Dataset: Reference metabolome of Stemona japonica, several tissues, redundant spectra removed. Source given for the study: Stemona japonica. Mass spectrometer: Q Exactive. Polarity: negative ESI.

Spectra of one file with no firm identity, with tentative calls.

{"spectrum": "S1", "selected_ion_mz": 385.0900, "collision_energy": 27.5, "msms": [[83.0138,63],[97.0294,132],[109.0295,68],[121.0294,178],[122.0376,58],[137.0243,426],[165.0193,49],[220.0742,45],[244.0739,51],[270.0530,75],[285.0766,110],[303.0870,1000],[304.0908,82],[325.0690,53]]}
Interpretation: Small ions: 109.0295 C6H5O2-, 97.0294 C5H5O2-, 83.0138 C4H3O2-.

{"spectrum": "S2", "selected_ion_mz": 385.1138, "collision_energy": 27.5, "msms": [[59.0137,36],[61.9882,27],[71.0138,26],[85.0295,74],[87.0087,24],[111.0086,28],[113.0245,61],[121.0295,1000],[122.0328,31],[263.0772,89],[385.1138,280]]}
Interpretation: Tentatively COC1C(C(=O)O)OC(OCC(O)COC(=O)c2ccccc2)C(O)C1O or a related isomer (C17H22O10, [M-H]-). Class: Organooxygen compounds.
Annotated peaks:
385.1138 = C17H21O10- (precursor)
263.0772 = C10H15O8-
121.0295 = C7H5O2-
113.0245 = C5H5O3-
85.0295 = C4H5O2-

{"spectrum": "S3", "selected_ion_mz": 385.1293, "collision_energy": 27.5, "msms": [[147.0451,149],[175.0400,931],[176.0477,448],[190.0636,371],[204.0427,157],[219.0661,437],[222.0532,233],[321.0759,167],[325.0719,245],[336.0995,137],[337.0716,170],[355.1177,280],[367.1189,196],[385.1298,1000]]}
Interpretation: Tentatively COc1cc(C2Oc3c(OC)cc(C=CC=O)cc3C2CO)cc(OC)c1O or a related isomer (C21H22O7, [M-H]-).
Chance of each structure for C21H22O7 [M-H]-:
28% COc1cc(C2Oc3c(OC)cc(C=CC=O)cc3C2CO)cc(OC)c1O
72% not listed
Annotated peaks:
385.1298 = C21H21O7- (precursor)
367.1189 = C21H19O6- loss of H2O
355.1177 = C20H19O6- loss of CH2O
337.0716 = C19H13O6- loss of C2H8O
336.0995 = C20H16O5-•
325.0719 = C18H13O6- loss of C3H8O
321.0759 = C19H13O5- loss of C2H8O2
222.0532 = C11H10O5-•
219.0661 = C12H11O4-
204.0427 = C11H8O4-•
190.0636 = C11H10O3-•
176.0477 = C10H8O3-•
175.0400 = C10H7O3-
147.0451 = C9H7O2-
